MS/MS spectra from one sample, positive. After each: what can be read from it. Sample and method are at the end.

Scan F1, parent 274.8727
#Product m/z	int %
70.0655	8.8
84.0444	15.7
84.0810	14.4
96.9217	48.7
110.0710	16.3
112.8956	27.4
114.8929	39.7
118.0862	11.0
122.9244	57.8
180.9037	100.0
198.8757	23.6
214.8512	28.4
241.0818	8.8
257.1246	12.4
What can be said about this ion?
Likely inorganic or metal-containing ion. Confidence 0.80. It comes off at 0.3 min.

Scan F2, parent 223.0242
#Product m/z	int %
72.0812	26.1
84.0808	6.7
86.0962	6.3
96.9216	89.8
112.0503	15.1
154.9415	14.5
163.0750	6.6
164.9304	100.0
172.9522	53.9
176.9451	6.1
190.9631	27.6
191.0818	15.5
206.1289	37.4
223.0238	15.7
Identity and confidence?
By mass alone: 112.0503 C4H6N3O+. It comes off at 0.3 min.

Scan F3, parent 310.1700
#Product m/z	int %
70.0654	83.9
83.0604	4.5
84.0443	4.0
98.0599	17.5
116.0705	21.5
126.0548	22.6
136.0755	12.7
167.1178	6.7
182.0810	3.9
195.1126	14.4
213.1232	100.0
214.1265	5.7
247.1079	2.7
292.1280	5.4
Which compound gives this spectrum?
By mass alone: 167.1178 C9H15N2O+, 116.0705 C5H10NO2+, 98.0599 C5H8NO+, 70.0654 C4H8N+. It comes off at 0.4 min.

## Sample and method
Organism: Homo sapiens
Mass spectrometer: Q Exactive
Preparation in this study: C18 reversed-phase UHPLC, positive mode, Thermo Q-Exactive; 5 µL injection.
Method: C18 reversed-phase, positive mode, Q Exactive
Time: waking
Data set: SEED - - part 1 Jan 2018
